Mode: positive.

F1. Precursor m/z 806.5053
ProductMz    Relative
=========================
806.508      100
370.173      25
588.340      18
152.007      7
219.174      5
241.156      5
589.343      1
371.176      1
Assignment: [M+Na]+ of C48H69N3O6; a weak lead is CC(C)Cc1cc(Cn2c(=O)n(Cc3cc(CC(C)C)c(O)c(C(C)(C)C)c3)c(=O)n(Cc3cc(CC(C)C)c(O)c(C(C)(C)C)c3)c2=O)cc(C(C)(C)C)c1O or something close to it. Likely class: Benzene and substituted derivatives. Estimated probability 0.51. Observed at 14.1 min.
Candidates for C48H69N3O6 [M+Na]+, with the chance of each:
Irganox 3114, CC(C)(C)c1cc(Cn2c(=O)n(Cc3cc(C(C)(C)C)c(O)c(C(C)(C)C)c3)c(=O)n(Cc3cc(C(C)(C)C)c(O)c(C(C)(C)C)c3)c2=O)cc(C(C)(C)C)c1O 0.30
CC(C)Cc1cc(Cn2c(=O)n(Cc3cc(CC(C)C)c(O)c(C(C)(C)C)c3)c(=O)n(Cc3cc(CC(C)C)c(O)c(C(C)(C)C)c3)c2=O)cc(C(C)(C)C)c1O 0.03
other 0.67
Assigned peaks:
806.508 precursor
370.173 C18H25N3NaO4+
241.156 C15H22NaO+
219.174 C15H23O+
152.007 C3H3N3NaO3+

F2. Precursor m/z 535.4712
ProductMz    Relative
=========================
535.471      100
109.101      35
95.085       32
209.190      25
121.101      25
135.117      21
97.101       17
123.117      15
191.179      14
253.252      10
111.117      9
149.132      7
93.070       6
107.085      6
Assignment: Tentative composition C34H63O4+. Observed at 13.7 min.
Assigned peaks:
535.471 precursor
253.252 C17H33O+
209.190 C14H25O+
191.179 C14H23+
149.132 C11H17+
135.117 C10H15+
123.117 C9H15+
121.101 C9H13+
111.117 C8H15+
109.101 C8H13+
107.085 C8H11+
97.101 C7H13+
95.085 C7H11+
93.070 C7H9+

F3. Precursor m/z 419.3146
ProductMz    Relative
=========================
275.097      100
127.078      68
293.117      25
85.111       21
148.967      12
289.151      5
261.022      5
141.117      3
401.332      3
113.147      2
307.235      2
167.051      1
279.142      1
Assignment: Composition C26H43O4+; not identified further. This scan alone may not settle the call. Much of the strong signal is not assigned to this ion. Observed at 13.6 min.

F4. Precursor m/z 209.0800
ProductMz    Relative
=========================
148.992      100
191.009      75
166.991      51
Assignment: Tentative composition C11H13O4+. Much of the strong signal is not assigned to this ion. Observed at 13.9 min.

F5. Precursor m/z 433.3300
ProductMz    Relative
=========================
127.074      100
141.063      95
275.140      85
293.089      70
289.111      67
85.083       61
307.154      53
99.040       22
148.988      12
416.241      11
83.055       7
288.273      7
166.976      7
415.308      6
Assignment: Tentative composition C27H45O4+. This scan alone may not settle the call. Much of the strong signal is not assigned to this ion. Observed at 13.9 min.

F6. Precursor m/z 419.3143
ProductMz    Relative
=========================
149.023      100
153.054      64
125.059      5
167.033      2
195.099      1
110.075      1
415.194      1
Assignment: Likely formula C26H42O4 ([M+H]+, ion C26H43O4+). Likely class: Benzene and substituted derivatives. Estimated probability 0.70. Observed at 13.8 min.
Candidates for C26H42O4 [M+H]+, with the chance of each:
Diisononyl phthalate, CC(C)CCCCCCOC(=O)c1ccccc1C(=O)OCCCCCCC(C)C 0.27
Dinonyl phthalate, CCCCCCCCCOC(=O)c1ccccc1C(=O)OCCCCCCCCC 0.04
Octyl decyl phthalate, CCCCCCCCCCOC(=O)c1ccccc1C(=O)OCCCCCCCC 0.03
other 0.66
Assigned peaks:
153.054 C8H9O3+
149.023 C8H5O3+
125.059 C7H9O2+

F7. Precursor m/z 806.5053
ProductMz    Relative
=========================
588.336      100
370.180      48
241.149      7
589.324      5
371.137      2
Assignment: Tentative composition C48H69N3NaO6+. This scan alone may not settle the call. Observed at 14.1 min.

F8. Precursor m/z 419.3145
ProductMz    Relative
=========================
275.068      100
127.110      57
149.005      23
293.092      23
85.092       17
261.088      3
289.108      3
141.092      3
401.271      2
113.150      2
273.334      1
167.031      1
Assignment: Composition C26H43O4+; not identified further. This scan alone may not settle the call. Much of the strong signal is not assigned to this ion. Observed at 14.0 min.

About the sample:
Organism: Homo sapiens
MS platform: LTQ Velos ETD
Study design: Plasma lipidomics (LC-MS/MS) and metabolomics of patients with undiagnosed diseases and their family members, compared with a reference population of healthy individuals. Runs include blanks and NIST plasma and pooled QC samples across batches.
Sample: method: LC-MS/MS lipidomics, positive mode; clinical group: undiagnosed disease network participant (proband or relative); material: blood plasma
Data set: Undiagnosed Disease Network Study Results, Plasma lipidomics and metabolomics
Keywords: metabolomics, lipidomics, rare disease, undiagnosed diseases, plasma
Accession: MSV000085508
